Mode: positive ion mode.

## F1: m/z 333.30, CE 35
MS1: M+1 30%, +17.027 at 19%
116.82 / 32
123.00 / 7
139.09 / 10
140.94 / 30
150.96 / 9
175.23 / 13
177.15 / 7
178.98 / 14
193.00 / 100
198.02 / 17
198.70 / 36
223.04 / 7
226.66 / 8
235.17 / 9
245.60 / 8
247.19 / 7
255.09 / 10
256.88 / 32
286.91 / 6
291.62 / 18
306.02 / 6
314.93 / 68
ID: Ion formula probably C19H41O4+. The call may need more than this one scan. Elutes at 962 s.

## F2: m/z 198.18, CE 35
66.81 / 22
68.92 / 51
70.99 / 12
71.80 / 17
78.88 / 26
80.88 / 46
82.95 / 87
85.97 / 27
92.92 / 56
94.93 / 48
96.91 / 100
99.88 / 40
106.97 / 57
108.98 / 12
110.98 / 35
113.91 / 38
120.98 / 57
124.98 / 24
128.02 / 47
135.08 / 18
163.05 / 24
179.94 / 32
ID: Ion formula probably C12H24NO+. The call may need more than this one scan. Elutes at 967 s.

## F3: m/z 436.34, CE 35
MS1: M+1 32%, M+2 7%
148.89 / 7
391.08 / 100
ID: Ion formula probably C26H46NO4+. The call may need more than this one scan. Elutes at 972 s.

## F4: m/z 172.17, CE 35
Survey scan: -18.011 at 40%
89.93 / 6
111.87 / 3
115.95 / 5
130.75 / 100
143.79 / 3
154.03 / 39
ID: Ion formula probably C10H22NO+. The call may need more than this one scan. Elutes at 984 s.

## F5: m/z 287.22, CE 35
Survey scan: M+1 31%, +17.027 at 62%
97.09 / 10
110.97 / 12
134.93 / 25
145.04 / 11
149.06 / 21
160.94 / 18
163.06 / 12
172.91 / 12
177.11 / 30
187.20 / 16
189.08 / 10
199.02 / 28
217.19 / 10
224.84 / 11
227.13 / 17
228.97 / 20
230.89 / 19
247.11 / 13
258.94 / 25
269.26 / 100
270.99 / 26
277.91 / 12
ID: Ion formula probably C16H31O4+. The call may need more than this one scan. Elutes at 987 s.

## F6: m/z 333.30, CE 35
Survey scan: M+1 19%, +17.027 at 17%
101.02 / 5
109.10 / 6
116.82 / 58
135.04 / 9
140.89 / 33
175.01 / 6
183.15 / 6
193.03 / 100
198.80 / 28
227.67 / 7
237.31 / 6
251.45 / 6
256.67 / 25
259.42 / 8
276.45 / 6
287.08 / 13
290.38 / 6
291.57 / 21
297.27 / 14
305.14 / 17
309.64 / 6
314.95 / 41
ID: Ion formula probably C19H41O4+. The call may need more than this one scan. Elutes at 987 s.

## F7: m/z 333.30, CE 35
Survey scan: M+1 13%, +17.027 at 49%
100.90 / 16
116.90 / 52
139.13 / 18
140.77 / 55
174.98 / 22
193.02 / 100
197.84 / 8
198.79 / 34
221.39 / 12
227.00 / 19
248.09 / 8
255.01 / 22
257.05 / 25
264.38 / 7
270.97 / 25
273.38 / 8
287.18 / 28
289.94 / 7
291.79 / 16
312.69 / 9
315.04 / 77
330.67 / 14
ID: Ion formula probably C19H41O4+. The call may need more than this one scan. Elutes at 990 s.

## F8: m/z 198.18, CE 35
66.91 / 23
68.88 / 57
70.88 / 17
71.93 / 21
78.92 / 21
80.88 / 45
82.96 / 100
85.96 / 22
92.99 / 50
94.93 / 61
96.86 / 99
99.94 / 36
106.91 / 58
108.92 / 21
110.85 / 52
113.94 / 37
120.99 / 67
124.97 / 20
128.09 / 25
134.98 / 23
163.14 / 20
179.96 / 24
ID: Ion formula probably C12H24NO+. The call may need more than this one scan. Elutes at 995 s.

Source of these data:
Acquired on: LTQ-FT (Thermo Fisher Scientific)
This injection: blank or medium control
Data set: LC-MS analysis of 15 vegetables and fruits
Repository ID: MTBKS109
